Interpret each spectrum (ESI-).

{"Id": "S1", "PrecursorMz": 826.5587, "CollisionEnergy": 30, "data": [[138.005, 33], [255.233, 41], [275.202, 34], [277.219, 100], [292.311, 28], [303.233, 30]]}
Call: Best ion formula, uncertain: C45H81NO10P-. (p = 0.52). RT = 596 s.
Fragment ions: 303.233 = C20H31O2-; 275.202 = C18H27O2-; 255.233 = C16H31O2-; 138.005 = C2H4NO6-

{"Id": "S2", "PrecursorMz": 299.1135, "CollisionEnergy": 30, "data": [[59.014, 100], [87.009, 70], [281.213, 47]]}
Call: Best ion formula, uncertain: C14H19O7-. (p = 0.64) The spectrum may be mixed. RT = 596 s.
Fragment ions: 87.009 = C3H3O3-; 59.014 = C2H3O2-

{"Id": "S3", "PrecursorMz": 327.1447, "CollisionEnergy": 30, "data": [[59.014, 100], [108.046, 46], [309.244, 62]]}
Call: Ion formula C16H23O7-; adduct and structure open. This scan alone may not settle the call. The spectrum may be mixed. RT = 596 s

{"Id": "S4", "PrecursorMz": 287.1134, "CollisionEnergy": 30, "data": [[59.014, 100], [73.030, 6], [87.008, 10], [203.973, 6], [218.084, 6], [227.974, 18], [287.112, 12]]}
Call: Best ion formula, uncertain: C13H19O7-. (p = 0.56) The spectrum may be mixed. RT = 596 s.
Fragment ions: 287.112 = C13H19O7- (precursor); 87.008 = C3H3O3-; 73.030 = C3H5O2-; 59.014 = C2H3O2-

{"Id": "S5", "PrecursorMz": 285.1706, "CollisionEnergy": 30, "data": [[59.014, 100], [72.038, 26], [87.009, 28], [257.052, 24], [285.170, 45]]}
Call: Best ion formula, uncertain: C15H25O5-. (p = 0.65) The spectrum may be mixed. RT = 596 s.
Fragment ions: 285.170 = C15H25O5- (precursor); 87.009 = C3H3O3-; 59.014 = C2H3O2-

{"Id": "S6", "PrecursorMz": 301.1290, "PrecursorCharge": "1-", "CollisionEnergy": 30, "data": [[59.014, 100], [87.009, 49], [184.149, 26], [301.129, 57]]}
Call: Best ion formula, uncertain: C14H21O7-. (p = 0.77) The spectrum may be mixed. RT = 596 s.
Fragment ions: 301.129 = C14H21O7- (precursor); 87.009 = C3H3O3-; 59.014 = C2H3O2-

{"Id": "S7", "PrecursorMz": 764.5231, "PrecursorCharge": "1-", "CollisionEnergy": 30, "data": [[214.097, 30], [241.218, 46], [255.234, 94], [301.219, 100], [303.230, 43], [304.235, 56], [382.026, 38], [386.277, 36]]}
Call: Ion formula C43H75NO8P-; adduct and structure open. This scan alone may not settle the call. RT = 596 s

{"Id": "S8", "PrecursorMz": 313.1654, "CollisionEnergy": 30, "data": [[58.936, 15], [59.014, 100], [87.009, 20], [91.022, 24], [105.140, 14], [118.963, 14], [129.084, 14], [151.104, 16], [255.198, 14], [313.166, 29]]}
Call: Best ion formula, uncertain: C16H25O6-. This scan alone may not settle the call. (p = 0.81) The spectrum may be mixed. RT = 595 s.
Fragment ions: 313.166 = C16H25O6- (precursor); 87.009 = C3H3O3-; 59.014 = C2H3O2-

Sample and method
Species: Caenorhabditis elegans
MS platform: Thermo Orbitrap ID-X Tribrid
Preparation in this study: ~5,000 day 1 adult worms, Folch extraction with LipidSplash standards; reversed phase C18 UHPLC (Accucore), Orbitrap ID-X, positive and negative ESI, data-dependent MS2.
Sample metadata: medium: NGM plates with OP50, 51 mM NaCl; genotype: wild type; material: whole worms (day 1 adults); time: day 1 adult; method: negative mode lipidomics, C18
Title: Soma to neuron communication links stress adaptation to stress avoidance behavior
